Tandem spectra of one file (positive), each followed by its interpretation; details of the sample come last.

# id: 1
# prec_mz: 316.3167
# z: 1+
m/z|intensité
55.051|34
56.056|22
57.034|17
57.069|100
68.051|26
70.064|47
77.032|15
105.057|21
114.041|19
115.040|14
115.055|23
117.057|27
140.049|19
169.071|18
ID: Best ion formula, uncertain: C19H42NO2+. This scan alone may not settle the call. It comes off at 2.4 min.

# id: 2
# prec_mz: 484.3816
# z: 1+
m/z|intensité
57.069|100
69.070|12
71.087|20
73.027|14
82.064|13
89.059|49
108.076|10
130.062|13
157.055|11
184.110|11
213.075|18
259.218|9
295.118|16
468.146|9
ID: [M+NH4]+ of C24H50O8; a weak lead is CCCCCCCCCCOCCOCCOCCOCCOCCOCCOCCO or something close to it. This scan alone may not settle the call. It comes off at 2.4 min.
Chance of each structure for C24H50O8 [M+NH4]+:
- CCCCCCCCCCOCCOCCOCCOCCOCCOCCOCCO: 0.54
- CC(C)CCCCCCCOCCOCCOCCOCCOCCOCCOCCO: 0.03
- something else: 0.43
Assigned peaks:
- 57.069: C4H9+
- 69.070: C5H9+
- 71.087: C5H11+
- 73.027: C3H5O2+
- 89.059: C4H9O2+
- 184.110: C13H14N+

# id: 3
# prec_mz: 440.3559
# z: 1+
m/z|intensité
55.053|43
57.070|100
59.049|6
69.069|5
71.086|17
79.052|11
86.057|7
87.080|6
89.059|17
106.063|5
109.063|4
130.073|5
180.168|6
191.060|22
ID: Likely formula C22H46O7 ([M+NH4]+, ion C22H50NO7+). It comes off at 2.4 min.
Chance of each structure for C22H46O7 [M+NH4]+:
- CCCCCCCCCCOCCOCCOCCOCCOCCOCCO: 0.50
- something else: 0.50
Assigned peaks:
- 55.053: C4H7+
- 57.070: C4H9+
- 59.049: C3H7O+
- 69.069: C5H9+
- 71.086: C5H11+
- 87.080: C5H11O+
- 89.059: C4H9O2+

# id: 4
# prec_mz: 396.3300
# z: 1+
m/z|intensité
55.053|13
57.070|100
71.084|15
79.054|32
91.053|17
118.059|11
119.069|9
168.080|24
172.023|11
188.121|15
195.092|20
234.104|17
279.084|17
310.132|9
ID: Best ion formula, uncertain: C20H46NO6+. It comes off at 2.4 min.
Chance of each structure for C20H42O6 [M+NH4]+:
- 2-[2-[2-[2-(2-decoxyethoxy)ethoxy]ethoxy]ethoxy]ethanol, CCCCCCCCCCOCCOCCOCCOCCOCCO: 0.38
- something else: 0.62
Assigned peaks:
- 55.053: C4H7+
- 57.070: C4H9+
- 71.084: C5H11+
- 79.054: C6H7+
- 91.053: C7H7+
- 119.069: C5H11O3+

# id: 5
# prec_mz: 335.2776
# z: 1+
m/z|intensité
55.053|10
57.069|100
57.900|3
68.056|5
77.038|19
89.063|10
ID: Best ion formula, uncertain: C18H39O5+. It comes off at 2.4 min.
Chance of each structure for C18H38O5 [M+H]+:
- 2-[2-[2-(2-decoxyethoxy)ethoxy]ethoxy]ethanol, CCCCCCCCCCOCCOCCOCCOCCO: 0.25
- 2-[2-[2-[2-(8-methylnonoxy)ethoxy]ethoxy]ethoxy]ethanol, CC(C)CCCCCCCOCCOCCOCCOCCO: 0.04
- 2-[2-[2-[2-(3-methylnonoxy)ethoxy]ethoxy]ethoxy]ethanol, CCCCCCC(C)CCOCCOCCOCCOCCO: 0.03
- something else: 0.68
Assigned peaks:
- 55.053: C4H7+
- 57.069: C4H9+
- 77.038: C6H5+

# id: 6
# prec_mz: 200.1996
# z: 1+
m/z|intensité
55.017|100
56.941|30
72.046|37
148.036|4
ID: Best ion formula, uncertain: C12H26NO+. It comes off at 2.5 min.
Assigned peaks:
- 55.017: C3H3O+

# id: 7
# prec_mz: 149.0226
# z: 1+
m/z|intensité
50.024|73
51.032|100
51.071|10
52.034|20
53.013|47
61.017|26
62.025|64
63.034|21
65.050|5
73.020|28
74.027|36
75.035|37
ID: Best ion formula, uncertain: C8H5O3+. Some main peaks are unassigned, so the spectrum may be mixed. It comes off at 2.6 min.

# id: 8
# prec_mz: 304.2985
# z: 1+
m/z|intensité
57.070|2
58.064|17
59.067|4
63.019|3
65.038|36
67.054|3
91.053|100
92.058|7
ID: [M]+ of C21H38N; probably Benzododecinium, CCCCCCCCCCCC[N+](C)(C)Cc1ccccc1 or a near isomer. It comes off at 2.6 min.
Chance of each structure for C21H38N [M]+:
- Benzododecinium, CCCCCCCCCCCC[N+](C)(C)Cc1ccccc1: 0.89
- something else: 0.11
Assigned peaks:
- 58.064: C3H8N+
- 65.038: C5H5+
- 91.053: C7H7+

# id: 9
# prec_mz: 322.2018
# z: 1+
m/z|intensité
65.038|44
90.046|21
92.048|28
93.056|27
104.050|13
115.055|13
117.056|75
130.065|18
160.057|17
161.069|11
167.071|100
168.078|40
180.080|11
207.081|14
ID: Small ions: 130.065 C9H8N+, 115.055 C9H7+, 104.050 C7H6N+. Candidate ion formulas, none certain: C18H28NO4+ (77% of fragment height). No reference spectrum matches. It comes off at 2.6 min.

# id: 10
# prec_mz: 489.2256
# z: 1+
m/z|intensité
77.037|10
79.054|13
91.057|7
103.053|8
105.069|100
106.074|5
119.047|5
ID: Candidate ion formulas, none certain: C25H38NaO6S+ (100% of fragment height). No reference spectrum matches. It comes off at 2.7 min.

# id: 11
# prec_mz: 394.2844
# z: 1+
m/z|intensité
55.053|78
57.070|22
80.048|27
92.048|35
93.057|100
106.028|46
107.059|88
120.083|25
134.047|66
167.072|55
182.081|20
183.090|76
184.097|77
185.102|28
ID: Small ions: 57.070 C4H9+, 55.053 C4H7+. No formula scored well. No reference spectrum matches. It comes off at 2.7 min.

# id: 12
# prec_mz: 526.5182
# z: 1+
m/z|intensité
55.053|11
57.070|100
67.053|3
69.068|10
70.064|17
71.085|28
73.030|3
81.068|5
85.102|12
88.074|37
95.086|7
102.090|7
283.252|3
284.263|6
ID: Likely formula C33H64O3 ([M+NH4]+, ion C33H68NO3+). It comes off at 2.9 min.
Assigned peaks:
- 55.053: C4H7+
- 57.070: C4H9+
- 69.068: C5H9+
- 71.085: C5H11+
- 85.102: C6H13+
- 95.086: C7H11+

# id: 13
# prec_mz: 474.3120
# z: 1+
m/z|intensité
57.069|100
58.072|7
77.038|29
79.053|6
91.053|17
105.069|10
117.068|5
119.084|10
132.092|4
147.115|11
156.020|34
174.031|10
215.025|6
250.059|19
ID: Best ion formula, uncertain: C28H45NO3P+. Likely class: Benzene and substituted derivatives. It comes off at 3.0 min.
Chance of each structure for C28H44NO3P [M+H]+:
- CC(C)(C)c1ccc(OP(N)(=O)Oc2ccc(C(C)(C)C)cc2C(C)(C)C)c(C(C)(C)C)c1 (in silico): 0.15
- something else: 0.85
Assigned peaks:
- 57.069: C4H9+
- 77.038: C6H5+
- 79.053: C6H7+
- 91.053: C7H7+
- 105.069: C8H9+
- 117.068: C9H9+
- 119.084: C9H11+
- 147.115: C11H15+
- 174.031: C6H9NO3P+

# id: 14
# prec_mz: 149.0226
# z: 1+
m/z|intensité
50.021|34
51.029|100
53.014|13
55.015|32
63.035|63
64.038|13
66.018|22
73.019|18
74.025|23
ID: Best ion formula, uncertain: C8H5O3+. Some main peaks are unassigned, so the spectrum may be mixed. It comes off at 3.1 min.

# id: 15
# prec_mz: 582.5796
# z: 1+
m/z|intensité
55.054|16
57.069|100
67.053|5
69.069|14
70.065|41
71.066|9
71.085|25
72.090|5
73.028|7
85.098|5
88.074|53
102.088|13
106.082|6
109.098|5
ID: Candidate ion formulas, none certain: C37H76NO3+ (65% of fragment height). The first would be C37H75NO3 as [M+H]+. Under C37H76NO3+: fragment formulas: 88.074 C4H10NO+, 73.028 C3H5O2+, 71.085 C5H11+, 70.065 C4H8N+, 69.069 C5H9+, 67.053 C5H7+, 57.069 C4H9+, 55.054 C4H7+. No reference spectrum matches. It comes off at 3.2 min.

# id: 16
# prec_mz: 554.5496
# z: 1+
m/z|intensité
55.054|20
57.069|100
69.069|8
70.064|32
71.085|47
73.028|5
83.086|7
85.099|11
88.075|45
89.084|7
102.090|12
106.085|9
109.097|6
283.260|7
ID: Best ion formula, uncertain: C35H72NO3+. It comes off at 3.2 min.
Assigned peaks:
- 55.054: C4H7+
- 57.069: C4H9+
- 69.069: C5H9+
- 71.085: C5H11+
- 73.028: C3H5O2+
- 83.086: C6H11+
- 85.099: C6H13+
- 283.260: C18H35O2+

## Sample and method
Sample origin: Antarctic bacteria
Mass spectrometer: Agilent QTOF
Treatment: lipopolysaccharide (LPS)
Medium: M2
Title: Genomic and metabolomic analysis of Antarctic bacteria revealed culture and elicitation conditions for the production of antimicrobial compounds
